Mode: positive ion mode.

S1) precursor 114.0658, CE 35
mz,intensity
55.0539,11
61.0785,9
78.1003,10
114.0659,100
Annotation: Ion formula probably C4H8N3O+. A better scan would help confirm this. Elutes at 5.5 min.

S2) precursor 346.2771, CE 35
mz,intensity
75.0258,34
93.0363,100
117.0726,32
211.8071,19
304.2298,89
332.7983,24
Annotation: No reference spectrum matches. Formula candidates: C19H40NO2S+, score 0.35. Neutral losses: C3H6 to 304.2298. Elutes at 5.5 min.

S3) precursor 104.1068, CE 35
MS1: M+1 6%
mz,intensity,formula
58.0650,15,C3H8N+ (loss of C2H6O)
59.0728,3,
60.0806,53,C3H10N+ (loss of C2H4O)
104.1067,100,C5H14NO+ (precursor)
Annotation: [M]+ of C5H14NO; a weak lead is Choline, C[N+](C)(C)CCO or something close to it. Likely class: Organonitrogen compounds. Estimated probability 0.62. Elutes at 5.5 min.
Chance of each structure for C5H14NO [M]+: Choline, C[N+](C)(C)CCO (47%); none of these (53%)

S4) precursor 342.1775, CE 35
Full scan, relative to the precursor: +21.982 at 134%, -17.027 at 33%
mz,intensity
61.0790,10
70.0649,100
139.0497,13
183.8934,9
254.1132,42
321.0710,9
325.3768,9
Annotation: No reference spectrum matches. No formula scored well. Elutes at 5.5 min.

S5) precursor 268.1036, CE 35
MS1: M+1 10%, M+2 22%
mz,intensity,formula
58.9283,3,
70.0650,7,C4H8N+
136.0614,100,C5H6N5+
185.9706,4,
191.8496,3,
Annotation: Ion formula probably C10H14N5O4+. Estimated probability 0.88. Elutes at 5.6 min.
Chance of each structure for C10H13N5O4 [M+H]+: 2-(hydroxymethyl)-5-(2-imino-1H-purin-9-yl)oxolane-3,4-diol, N=c1nc2c(c[nH]1)ncn2C1OC(CO)C(O)C1O (13%); Adenosine, Nc1ncnc2c1ncn2C1OC(CO)C(O)C1O (7%); 2-(6-aminopurin-9-yl)oxane-3,4,5-triol, Nc1ncnc2c1ncn2C1OCC(O)C(O)C1O (3%); none of these (77%)

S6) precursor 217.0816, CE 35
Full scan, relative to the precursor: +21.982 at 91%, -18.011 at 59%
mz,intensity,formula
70.0649,59,C4H8N+
98.0598,100,C5H8NO+
134.8899,64,
156.0648,71,C7H10NO3+ (loss of CH3NO2)
Annotation: Ion formula probably C8H13N2O5+. Estimated probability 0.89. Elutes at 5.6 min.
Chance of each structure for C8H12N2O5 [M+H]+: COC(=O)COC1=NCC([N+](=O)[O-])CC1 (20%); none of these (80%)

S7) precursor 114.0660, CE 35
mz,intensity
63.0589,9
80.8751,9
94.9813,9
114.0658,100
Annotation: The ion is C4H8N3O+. A better scan would help confirm this. Elutes at 5.6 min.

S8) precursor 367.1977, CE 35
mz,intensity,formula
70.0648,63,C4H8N+
98.0598,100,C5H8NO+
108.0007,30,
126.0548,35,C6H8NO2+
158.8025,33,
Annotation: Likely formula C17H26N4O5 ([M+H]+, ion C17H27N4O5+). A better scan would help confirm this. Estimated probability 0.83. The spectrum may be mixed. Elutes at 5.6 min.
Chance of each structure for C17H26N4O5 [M+H]+: O=CN1CCCC1C(=O)N1CC(O)CC1C(=O)NCC(=O)N1CCCC1 (in silico) (15%); none of these (85%)

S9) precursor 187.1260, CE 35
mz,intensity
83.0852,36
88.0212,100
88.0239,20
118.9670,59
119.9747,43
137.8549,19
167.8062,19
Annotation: [M+H]+ of C9H18N2S; a weak lead is 3-cyclohexyl-1,1-dimethylthiourea, CN(C)C(=S)NC1CCCCC1 or something close to it. Some main peaks are unassigned, so the spectrum may be mixed. Elutes at 5.6 min.

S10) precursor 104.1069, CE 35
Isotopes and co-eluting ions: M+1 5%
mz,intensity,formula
58.0649,13,C3H8N+ (loss of C2H6O)
59.0727,3,
60.0806,46,C3H10N+ (loss of C2H4O)
104.1067,100,C5H14NO+ (precursor)
Annotation: [M]+ of C5H14NO; a weak lead is Choline, C[N+](C)(C)CCO or something close to it. Likely class: Organonitrogen compounds. Estimated probability 0.62. Elutes at 5.6 min.
Chance of each structure for C5H14NO [M]+: Choline, C[N+](C)(C)CCO (47%); none of these (53%)

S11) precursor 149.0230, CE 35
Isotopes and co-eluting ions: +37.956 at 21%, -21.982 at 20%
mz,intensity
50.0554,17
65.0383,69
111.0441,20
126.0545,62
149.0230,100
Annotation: The ion is C8H5O3+. Elutes at 5.6 min.

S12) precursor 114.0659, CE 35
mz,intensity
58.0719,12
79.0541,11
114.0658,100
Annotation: The ion is C4H8N3O+. A better scan would help confirm this. Elutes at 5.6 min.

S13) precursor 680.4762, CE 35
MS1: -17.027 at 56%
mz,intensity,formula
89.0595,22,
327.0769,15,C18H16O4P+
383.1407,47,C22H24O4P+
439.2030,59,C26H32O4P+
447.6608,16,
495.2657,100,C30H40O4P+
498.4149,15,
551.3273,49,C34H48O4P+
581.4892,15,
607.3889,50,C38H56O4P+ (loss of C4H11N)
663.4526,88,C42H64O4P+ (loss of NH3)
Annotation: [M+NH4]+ of C42H63O4P; probably Tris(2,4-di-tert-butylphenyl)phosphate, CC(C)(C)c1ccc(OP(=O)(Oc2ccc(C(C)(C)C)cc2C(C)(C)C)Oc2ccc(C(C)(C)C)cc2C(C)(C)C)c(C(C)(C)C)c1 or a near isomer. Likely class: Organic phosphoric acids and derivatives. Estimated probability 0.90. Elutes at 5.6 min.
Chance of each structure for C42H63O4P [M+NH4]+: Tris(2,4-di-tert-butylphenyl)phosphate, CC(C)(C)c1ccc(OP(=O)(Oc2ccc(C(C)(C)C)cc2C(C)(C)C)Oc2ccc(C(C)(C)C)cc2C(C)(C)C)c(C(C)(C)C)c1 (41%); none of these (59%)

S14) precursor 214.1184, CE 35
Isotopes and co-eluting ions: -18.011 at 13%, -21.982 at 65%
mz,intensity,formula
56.0493,55,C3H6N+
63.0111,39,C4HN+•
71.0396,36,
86.0598,99,C4H8NO+
93.1219,39,
94.0647,50,C6H8N+
101.0706,89,C4H9N2O+
112.0755,72,C6H10NO+
151.8085,38,
154.1221,86,
214.1181,100,C9H16N3O3+ (precursor)
Annotation: Ion formula probably C9H16N3O3+. A better scan would help confirm this. Estimated probability 0.87. Elutes at 5.6 min.

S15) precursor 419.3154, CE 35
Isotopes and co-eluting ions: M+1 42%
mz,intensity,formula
64.0032,19,
71.0853,57,C5H11+
85.1010,37,C6H13+
92.9239,20,
149.0229,100,C8H5O3+
180.7822,21,
218.0345,19,
335.9128,19,
Annotation: [M+H]+ of C26H42O4; probably Diisononyl phthalate, CC(C)CCCCCCOC(=O)c1ccccc1C(=O)OCCCCCCC(C)C or a near isomer. Likely class: Benzene and substituted derivatives. Estimated probability 0.80. Elutes at 5.6 min.
Chance of each structure for C26H42O4 [M+H]+: Diisononyl phthalate, CC(C)CCCCCCOC(=O)c1ccccc1C(=O)OCCCCCCC(C)C (20%); Bis(3,5,5-trimethylhexyl) phthalate, CC(CCOC(=O)c1ccccc1C(=O)OCCC(C)CC(C)(C)C)CC(C)(C)C (9%); bis(2,4-dimethylheptyl) benzene-1,2-dicarboxylate, CCCC(C)CC(C)COC(=O)c1ccccc1C(=O)OCC(C)CC(C)CCC (5%); Dinonyl phthalate, CCCCCCCCCOC(=O)c1ccccc1C(=O)OCCCCCCCCC (4%); none of these (62%)

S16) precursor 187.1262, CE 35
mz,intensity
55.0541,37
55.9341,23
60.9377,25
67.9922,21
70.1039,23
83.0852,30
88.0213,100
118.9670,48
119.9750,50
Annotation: [M+H]+ of C9H18N2S; a weak lead is 3-cyclohexyl-1,1-dimethylthiourea, CN(C)C(=S)NC1CCCCC1 or something close to it. Some main peaks are unassigned, so the spectrum may be mixed. Elutes at 5.7 min.

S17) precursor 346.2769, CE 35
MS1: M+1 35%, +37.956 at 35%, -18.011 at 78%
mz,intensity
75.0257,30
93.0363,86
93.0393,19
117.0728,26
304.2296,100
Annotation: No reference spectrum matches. Formula candidates: C19H40NO2S+, score 0.16. Neutral losses: C3H6 to 304.2296. Elutes at 5.7 min.

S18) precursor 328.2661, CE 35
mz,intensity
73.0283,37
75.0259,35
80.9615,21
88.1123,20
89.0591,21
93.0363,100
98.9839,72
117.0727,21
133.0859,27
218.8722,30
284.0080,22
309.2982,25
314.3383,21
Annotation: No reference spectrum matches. No formula scored well. Elutes at 5.7 min.

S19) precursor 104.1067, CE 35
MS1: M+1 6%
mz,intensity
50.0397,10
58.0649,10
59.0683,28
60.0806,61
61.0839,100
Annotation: The ion is C5H14NO+. Some main peaks are unassigned, so the spectrum may be mixed. Elutes at 5.7 min.

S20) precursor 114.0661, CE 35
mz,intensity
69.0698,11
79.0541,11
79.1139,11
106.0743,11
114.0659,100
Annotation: Ion formula probably C4H8N3O+. Elutes at 5.7 min.

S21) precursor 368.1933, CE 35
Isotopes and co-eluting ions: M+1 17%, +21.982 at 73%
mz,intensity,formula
70.0649,51,C4H8N+
95.0885,14,
98.0597,34,C5H8NO+
112.9582,10,
115.0863,100,C5H11N2O+
126.0547,34,C6H8NO2+
155.0808,14,C7H11N2O2+
169.0966,25,C8H13N2O2+
197.0919,41,C9H13N2O3+
251.2164,13,
254.1136,21,C11H16N3O4+
327.7234,12,
Annotation: Likely formula C16H25N5O5 ([M+H]+, ion C16H26N5O5+). Estimated probability 0.77. Elutes at 5.7 min.
Chance of each structure for C16H25N5O5 [M+H]+: CC(NC(=O)C1CCCN1C=O)C(=O)NCC(=O)N1CCCC1C(N)=O (in silico) (20%); none of these (80%)

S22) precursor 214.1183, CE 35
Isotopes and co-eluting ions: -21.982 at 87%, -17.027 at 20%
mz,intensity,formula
86.0597,82,C4H8NO+
94.0648,91,C6H8N+
101.0707,100,C4H9N2O+
112.0754,64,C6H10NO+
146.9728,56,
191.0100,62,
207.2559,66,
210.9575,54,
214.1183,71,C9H16N3O3+ (precursor)
Annotation: Ion formula probably C9H16N3O3+. Estimated probability 0.74. Elutes at 5.7 min.

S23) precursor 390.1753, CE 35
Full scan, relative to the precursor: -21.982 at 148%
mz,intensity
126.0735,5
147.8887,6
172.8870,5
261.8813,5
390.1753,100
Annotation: Ion formula probably C16H25N5NaO5+. Another ion of the same compound would help confirm this. Elutes at 5.7 min.

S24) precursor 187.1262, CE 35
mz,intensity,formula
55.0541,18,C4H7+
88.0213,100,C3H6NS+ (loss of C6H13N)
90.8965,13,
118.9671,40,
126.8634,14,
Annotation: [M+H]+ of C9H18N2S; best candidate, uncertain: 3-cyclohexyl-1,1-dimethylthiourea, CN(C)C(=S)NC1CCCCC1. A better scan would help confirm this. Estimated probability 0.69. Elutes at 5.7 min.
Chance of each structure for C9H18N2S [M+H]+: 3-cyclohexyl-1,1-dimethylthiourea, CN(C)C(=S)NC1CCCCC1 (69%); none of these (31%)

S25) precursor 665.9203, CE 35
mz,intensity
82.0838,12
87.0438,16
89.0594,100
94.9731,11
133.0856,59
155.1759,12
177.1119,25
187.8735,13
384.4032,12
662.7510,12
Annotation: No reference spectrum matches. No formula scored well. The spectrum may be mixed. Elutes at 5.7 min.

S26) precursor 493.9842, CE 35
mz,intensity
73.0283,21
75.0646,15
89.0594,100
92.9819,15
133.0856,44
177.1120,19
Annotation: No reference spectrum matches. No formula scored well. The spectrum may be mixed. Elutes at 5.7 min.

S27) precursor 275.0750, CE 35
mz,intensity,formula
60.0568,7,
62.9505,8,
70.9455,8,
159.0273,100,C5H4N4NaO+
Annotation: [M+Na]+ of C10H12N4O4; best candidate, uncertain: Deoxyinosine, O=c1[nH]cnc2c1ncn2C1CC(O)C(CO)O1. Estimated probability 0.60. Elutes at 5.7 min.
Chance of each structure for C10H12N4O4 [M+Na]+: Deoxyinosine, O=c1[nH]cnc2c1ncn2C1CC(O)C(CO)O1 (60%); none of these (40%)

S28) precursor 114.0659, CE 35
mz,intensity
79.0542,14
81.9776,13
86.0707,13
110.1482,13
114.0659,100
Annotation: Likely formula C4H7N3O ([M+H]+, ion C4H8N3O+). Elutes at 5.7 min.

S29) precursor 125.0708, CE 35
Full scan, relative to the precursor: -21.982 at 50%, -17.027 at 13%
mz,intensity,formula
54.0485,12,
81.0443,10,C4H5N2+ (loss of C2H4O)
107.0600,61,C6H7N2+ (loss of H2O)
111.0543,9,C5H7N2O+ (loss of CH2)
125.0706,100,C6H9N2O+ (precursor)
Annotation: Likely formula C6H8N2O ([M+H]+, ion C6H9N2O+). Estimated probability 0.87. Elutes at 5.7 min.
Chance of each structure for C6H8N2O [M+H]+: 2,6,7,7a-tetrahydro-[1,2]oxazolo[4,5-c]pyridine, C1=NCCC2ONC=C12 (28%); (6-imino-3,4-dihydropyridin-5-ylidene)methanol, N=C1N=CCCC1=CO (8%); CC(O)c1cnccn1 (5%); none of these (59%)

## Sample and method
Acquired on: Obitrap ID-X Tribrid
Method: HILIC, positive ESI, metabolomics
Run type: pooled QC
This injection: material: Bone
Study: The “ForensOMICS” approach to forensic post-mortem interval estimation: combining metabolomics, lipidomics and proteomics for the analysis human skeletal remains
